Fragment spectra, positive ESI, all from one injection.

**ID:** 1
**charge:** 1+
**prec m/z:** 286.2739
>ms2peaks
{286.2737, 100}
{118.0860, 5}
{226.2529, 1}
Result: Mass differences fit C2H4O2 to 226.2529. C17H36NO2+; most likely C17H35NO2 as [M+H]+. No structure assigned. Likely class: Carboxylic acids and derivatives. tR 8.5 min.

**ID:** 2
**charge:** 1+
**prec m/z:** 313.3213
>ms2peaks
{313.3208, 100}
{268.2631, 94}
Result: Mass differences fit C2H7N to 268.2631. Likely N-[3-(dimethylamino)propyl]tetradecanamide, CCCCCCCCCCCCCC(=O)NCCCN(C)C or a close isomer (C19H40N2O, [M+H]+). tR 8.5 min.
Candidates for C19H40N2O [M+H]+, with the chance of each: N-[3-(dimethylamino)propyl]tetradecanamide, CCCCCCCCCCCCCC(=O)NCCCN(C)C: 73%; N-[3-(dimethylamino)propyl]-2-hexyloctanamide, CCCCCCC(CCCCCC)C(=O)NCCCN(C)C: 3%; other: 24%

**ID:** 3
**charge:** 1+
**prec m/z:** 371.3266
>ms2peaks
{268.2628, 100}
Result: Composition C21H43N2O3+; not identified further. A better scan would help confirm this. tR 8.5 min.

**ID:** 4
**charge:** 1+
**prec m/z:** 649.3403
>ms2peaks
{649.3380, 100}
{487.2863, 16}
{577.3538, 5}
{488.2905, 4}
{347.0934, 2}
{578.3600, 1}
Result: Mass differences fit C6H10O5 to 487.2863. Tentative composition C29H54NaO14+. tR 8.5 min.

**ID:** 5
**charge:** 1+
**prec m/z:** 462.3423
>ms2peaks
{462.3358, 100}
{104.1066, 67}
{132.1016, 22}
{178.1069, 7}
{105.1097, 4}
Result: Tentatively LDGCC 14:0, CCCCCCCCCCCCCC(=O)OCC(O)COC(OCC[N+](C)(C)C)C(=O)[O-] or a related isomer (C24H47NO7, [M+H]+). tR 8.6 min.
Candidates for C24H47NO7 [M+H]+, with the chance of each: LDGCC 14:0, CCCCCCCCCCCCCC(=O)OCC(O)COC(OCC[N+](C)(C)C)C(=O)[O-]: 63%; other: 37%

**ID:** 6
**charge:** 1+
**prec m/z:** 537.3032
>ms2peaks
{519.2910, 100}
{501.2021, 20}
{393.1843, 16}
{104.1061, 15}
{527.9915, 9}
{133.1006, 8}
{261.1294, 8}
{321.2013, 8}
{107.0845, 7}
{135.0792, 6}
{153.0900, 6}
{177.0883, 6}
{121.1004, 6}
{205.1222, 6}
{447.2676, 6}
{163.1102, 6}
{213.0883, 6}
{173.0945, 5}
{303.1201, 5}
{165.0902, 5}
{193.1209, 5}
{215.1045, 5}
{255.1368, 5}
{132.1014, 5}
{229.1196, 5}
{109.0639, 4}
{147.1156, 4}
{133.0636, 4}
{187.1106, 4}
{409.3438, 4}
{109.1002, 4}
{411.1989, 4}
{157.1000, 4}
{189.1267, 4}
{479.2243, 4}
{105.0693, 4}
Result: Mass differences fit H2O to 519.2910. C27H46NaO9+; most likely C27H46O9 as [M+Na]+. No structure assigned. tR 8.6 min.

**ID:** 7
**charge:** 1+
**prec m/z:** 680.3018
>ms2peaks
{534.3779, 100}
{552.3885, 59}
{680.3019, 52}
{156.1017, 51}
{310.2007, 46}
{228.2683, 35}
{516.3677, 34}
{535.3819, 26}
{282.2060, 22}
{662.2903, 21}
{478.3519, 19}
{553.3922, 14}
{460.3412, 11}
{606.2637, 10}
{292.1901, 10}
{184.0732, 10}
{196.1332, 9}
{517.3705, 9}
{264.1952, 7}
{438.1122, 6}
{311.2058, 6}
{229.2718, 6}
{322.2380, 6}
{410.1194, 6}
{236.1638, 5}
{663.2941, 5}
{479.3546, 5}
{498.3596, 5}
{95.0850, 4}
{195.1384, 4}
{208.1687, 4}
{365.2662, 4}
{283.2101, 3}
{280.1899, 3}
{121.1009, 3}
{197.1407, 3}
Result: Mass differences fit H2O to 662.2903. Fragments with one fitting formula: 156.1017 C8H14NO2+. tR 8.7 min.

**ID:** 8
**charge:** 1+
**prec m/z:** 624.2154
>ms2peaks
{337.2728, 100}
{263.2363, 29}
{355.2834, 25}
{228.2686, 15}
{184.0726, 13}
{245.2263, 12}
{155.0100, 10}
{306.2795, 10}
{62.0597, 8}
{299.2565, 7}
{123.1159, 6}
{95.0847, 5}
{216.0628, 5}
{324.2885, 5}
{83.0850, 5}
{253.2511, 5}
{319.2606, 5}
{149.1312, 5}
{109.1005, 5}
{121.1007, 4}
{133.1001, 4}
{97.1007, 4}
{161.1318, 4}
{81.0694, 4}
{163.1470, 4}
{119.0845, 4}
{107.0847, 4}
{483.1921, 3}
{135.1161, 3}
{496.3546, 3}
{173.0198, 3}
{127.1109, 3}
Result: Fragments with one fitting formula: 123.1159 C9H15+, 95.0847 C7H11+, 83.0850 C6H11+, 62.0597 C2H8NO+. tR 8.7 min.

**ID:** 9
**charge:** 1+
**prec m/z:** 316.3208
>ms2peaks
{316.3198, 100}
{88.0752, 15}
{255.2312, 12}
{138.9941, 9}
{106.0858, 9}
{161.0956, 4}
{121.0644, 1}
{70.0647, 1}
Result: Composition C19H42NO2+; not identified further. tR 8.7 min.

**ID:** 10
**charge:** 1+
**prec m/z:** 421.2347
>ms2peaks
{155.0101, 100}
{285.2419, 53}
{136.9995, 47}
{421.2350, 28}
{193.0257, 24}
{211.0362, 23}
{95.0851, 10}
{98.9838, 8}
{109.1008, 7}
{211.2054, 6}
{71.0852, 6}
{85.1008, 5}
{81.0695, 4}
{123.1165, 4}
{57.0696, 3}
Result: Probably LPG 14:0, C20H41O9P, as [M+H-2H2O]+. tR 9.0 min.

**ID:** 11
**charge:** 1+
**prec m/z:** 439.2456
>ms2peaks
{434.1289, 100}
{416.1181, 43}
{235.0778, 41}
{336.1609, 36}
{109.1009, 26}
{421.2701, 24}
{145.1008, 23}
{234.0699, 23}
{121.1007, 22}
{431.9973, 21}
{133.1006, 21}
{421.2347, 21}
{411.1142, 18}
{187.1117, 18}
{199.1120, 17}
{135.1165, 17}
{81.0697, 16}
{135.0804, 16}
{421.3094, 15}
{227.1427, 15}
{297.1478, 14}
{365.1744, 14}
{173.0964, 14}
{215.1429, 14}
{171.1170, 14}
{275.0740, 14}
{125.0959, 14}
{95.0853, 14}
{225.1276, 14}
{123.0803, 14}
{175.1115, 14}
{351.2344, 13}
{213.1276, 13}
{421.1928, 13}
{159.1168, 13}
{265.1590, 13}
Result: Mass differences fit H2O to 421.2347. Fragments with one fitting formula: 145.1008 C11H13+, 135.1165 C10H15+, 133.1006 C10H13+, 121.1007 C9H13+, 109.1009 C8H13+. tR 9.0 min.

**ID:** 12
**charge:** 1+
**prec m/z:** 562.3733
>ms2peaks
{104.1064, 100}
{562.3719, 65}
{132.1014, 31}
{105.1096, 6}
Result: Tentatively LDGCC 22:6, CCC=CCC=CCC=CCC=CCC=CCC=CCCC(=O)OCC(O)COC(OCC[N+](C)(C)C)C(=O)[O-] or a related isomer (C32H51NO7, [M+H]+). Likely class: Glycerolipids. tR 9.0 min.
Candidates for C32H51NO7 [M+H]+, with the chance of each: LDGCC 22:6, CCC=CCC=CCC=CCC=CCC=CCC=CCCC(=O)OCC(O)COC(OCC[N+](C)(C)C)C(=O)[O-]: 66%; CCC=CCC=CCC=CCC=CCC=CCC=CCCC(=O)OC(CO)COC(OCC[N+](C)(C)C)C(=O)[O-] (in silico): 3%; other: 31%

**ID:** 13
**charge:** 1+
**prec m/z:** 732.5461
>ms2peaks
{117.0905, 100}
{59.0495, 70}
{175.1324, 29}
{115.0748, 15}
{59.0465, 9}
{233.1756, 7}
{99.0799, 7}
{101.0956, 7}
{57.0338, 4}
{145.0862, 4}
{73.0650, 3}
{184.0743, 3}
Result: [M+NH4]+ of C36H74O13, probably PPG (12), CC(O)COC(C)COC(C)COC(C)COC(C)COC(C)COC(C)COC(C)COC(C)COC(C)COC(C)COC(C)CO. Likely class: Organooxygen compounds. tR 9.0 min.
Candidates for C36H74O13 [M+NH4]+, with the chance of each: PPG (12), CC(O)COC(C)COC(C)COC(C)COC(C)COC(C)COC(C)COC(C)COC(C)COC(C)COC(C)COC(C)CO: 88%; other: 12%

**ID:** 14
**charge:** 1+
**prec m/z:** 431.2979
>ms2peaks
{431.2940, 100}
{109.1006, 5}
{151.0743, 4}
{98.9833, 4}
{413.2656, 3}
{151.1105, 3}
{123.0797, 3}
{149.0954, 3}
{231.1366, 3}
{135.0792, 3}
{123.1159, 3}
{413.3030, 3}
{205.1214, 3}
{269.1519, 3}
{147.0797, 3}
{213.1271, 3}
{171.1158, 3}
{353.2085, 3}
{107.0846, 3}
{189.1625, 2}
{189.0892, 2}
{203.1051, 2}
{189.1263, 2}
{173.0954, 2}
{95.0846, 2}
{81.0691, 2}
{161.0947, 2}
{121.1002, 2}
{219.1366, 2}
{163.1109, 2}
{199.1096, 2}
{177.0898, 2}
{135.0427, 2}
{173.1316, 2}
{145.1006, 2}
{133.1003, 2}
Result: Tentative composition C21H44NaO7+. Another ion of the same compound would help confirm this. tR 9.1 min.

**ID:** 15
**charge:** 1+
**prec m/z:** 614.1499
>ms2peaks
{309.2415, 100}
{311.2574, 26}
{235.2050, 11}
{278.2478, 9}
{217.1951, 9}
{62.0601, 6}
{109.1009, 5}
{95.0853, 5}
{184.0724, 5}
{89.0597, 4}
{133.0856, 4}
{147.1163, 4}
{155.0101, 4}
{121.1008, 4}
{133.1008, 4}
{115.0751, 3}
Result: Fragments with one fitting formula: 109.1009 C8H13+, 95.0853 C7H11+, 62.0601 C2H8NO+. tR 9.1 min.

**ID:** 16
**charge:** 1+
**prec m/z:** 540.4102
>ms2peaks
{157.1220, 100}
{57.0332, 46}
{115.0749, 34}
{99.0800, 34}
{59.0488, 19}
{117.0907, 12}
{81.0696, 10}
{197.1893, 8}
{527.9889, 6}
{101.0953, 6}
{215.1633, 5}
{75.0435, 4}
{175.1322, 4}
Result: C27H58NO9+; most likely C27H54O9 as [M+NH4]+. No structure assigned. Likely class: Organooxygen compounds. tR 9.2 min.
Candidates for C27H54O9 [M+NH4]+, with the chance of each: C=CCOCC(C)OCC(C)OCC(C)OCC(C)OCC(C)OCC(C)OCC(C)OCC(C)O (in silico): 19%; C=CCOC(C)COC(C)COC(C)COC(C)COC(C)COC(C)COC(C)COC(C)CO (in silico): 3%; other: 78%

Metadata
Source given for the study: environmental samples
Mass spectrometer: LTQ Orbitrap Elite
Study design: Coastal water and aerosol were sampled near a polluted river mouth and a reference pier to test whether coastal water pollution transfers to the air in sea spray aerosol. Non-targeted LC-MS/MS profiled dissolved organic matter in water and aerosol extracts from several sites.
This injection: extract: PPL solid-phase extraction; site: Border Field; latitude and longitude as deposited: 32.54 N, 117.13 W; material: seawater or river water; method: LC-MS/MS positive mode, LTQ Orbitrap Elite; setting: surf zone
Dataset: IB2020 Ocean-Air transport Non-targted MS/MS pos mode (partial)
